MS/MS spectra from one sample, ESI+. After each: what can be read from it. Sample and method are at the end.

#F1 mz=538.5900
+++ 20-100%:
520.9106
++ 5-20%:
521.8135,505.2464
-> Tentative composition C36H76NO+. tR 66.8 min.

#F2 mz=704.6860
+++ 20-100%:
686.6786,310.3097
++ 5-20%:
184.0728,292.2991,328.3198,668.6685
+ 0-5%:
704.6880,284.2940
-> Fragments: 686.6786 C46H88NO2+, 310.3097 C20H40NO+, 292.2991 C20H38N+. A weak lead: Cer 46:2;O2, C46H89NO3, [M+H]+. (p = 0.63). tR 66.8 min.

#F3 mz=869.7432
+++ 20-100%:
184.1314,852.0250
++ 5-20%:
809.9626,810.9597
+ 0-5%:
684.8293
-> Tentative composition C51H102N2O6P+. A better scan would help confirm this. tR 66.8 min.

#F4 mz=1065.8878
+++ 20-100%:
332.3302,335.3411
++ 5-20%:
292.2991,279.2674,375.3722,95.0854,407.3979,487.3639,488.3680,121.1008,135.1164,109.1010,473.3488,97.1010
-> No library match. No formula scored well. Small ions: 135.1164 C10H15+, 121.1008 C9H13+, 109.1010 C8H13+, 97.1010 C7H13+, 95.0854 C7H11+. tR 66.9 min.

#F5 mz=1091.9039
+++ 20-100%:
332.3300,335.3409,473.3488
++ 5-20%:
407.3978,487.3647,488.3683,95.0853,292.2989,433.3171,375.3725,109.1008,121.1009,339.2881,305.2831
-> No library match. No formula scored well. Small ions: 121.1009 C9H13+, 109.1008 C8H13+, 95.0853 C7H11+. tR 66.9 min.

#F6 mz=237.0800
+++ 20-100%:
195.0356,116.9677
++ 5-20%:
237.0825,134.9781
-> Reads as calcium adduct ion (CaC8H21O3S+). (p = 0.93). tR 66.9 min.

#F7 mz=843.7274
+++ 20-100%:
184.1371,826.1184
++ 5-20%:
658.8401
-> Probably SM 44:1;O2, C49H99N2O6P, as [M+H]+. A better scan would help confirm this. (p = 0.86). tR 67.0 min.

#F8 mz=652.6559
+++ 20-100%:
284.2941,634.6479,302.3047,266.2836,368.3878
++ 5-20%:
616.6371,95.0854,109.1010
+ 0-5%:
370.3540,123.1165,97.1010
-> Likely formula C42H85NO3 ([M+H]+, ion C42H86NO3+). A better scan would help confirm this. (p = 0.87). tR 67.0 min.

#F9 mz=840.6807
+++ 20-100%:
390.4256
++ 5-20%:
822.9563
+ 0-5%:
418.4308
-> Composition C49H95NO7P+; not identified further. A better scan would help confirm this. tR 67.1 min.

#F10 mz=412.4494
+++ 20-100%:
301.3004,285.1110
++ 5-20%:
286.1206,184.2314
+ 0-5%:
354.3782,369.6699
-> Composition C27H58NO+; not identified further. A better scan would help confirm this. Some main peaks are unassigned, so the spectrum may be mixed. tR 67.1 min.

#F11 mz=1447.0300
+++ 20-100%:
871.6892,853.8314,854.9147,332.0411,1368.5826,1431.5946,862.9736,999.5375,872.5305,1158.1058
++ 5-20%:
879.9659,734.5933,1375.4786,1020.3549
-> Tentative composition C79H150NO17P2+. Another ion of the same compound would help confirm this. Some main peaks are unassigned, so the spectrum may be mixed. tR 67.1 min.

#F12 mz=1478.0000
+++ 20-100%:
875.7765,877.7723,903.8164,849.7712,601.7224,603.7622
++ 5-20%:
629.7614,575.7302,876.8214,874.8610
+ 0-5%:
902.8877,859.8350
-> Tentative composition C81H148NaO17P2+. A better scan would help confirm this. Some main peaks are unassigned, so the spectrum may be mixed. tR 67.2 min.

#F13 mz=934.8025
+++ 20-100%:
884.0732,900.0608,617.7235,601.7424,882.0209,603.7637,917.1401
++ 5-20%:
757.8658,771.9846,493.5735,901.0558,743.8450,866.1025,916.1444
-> Tentative composition C57H108NO8+. A better scan would help confirm this. Some main peaks are unassigned, so the spectrum may be mixed. tR 67.2 min.

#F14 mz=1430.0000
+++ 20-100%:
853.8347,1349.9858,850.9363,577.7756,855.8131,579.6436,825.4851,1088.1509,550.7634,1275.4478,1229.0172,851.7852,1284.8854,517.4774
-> Tentative composition C79H147O17P2+. Another ion of the same compound would help confirm this. Some main peaks are unassigned, so the spectrum may be mixed. tR 67.2 min.

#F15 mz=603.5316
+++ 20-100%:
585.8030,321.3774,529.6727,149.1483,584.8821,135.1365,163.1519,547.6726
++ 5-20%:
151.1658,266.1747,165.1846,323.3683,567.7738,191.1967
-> Composition C39H71O4+; not identified further. A better scan would help confirm this. tR 67.2 min.

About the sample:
Organism or sample type: Homo sapiens
MS platform: LTQ Orbitrap Velos
Method: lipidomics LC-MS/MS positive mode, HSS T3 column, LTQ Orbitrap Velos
Treatment: icMERS-CoV infection
Material: primary human airway epithelial cells
Time: 36 h
Study: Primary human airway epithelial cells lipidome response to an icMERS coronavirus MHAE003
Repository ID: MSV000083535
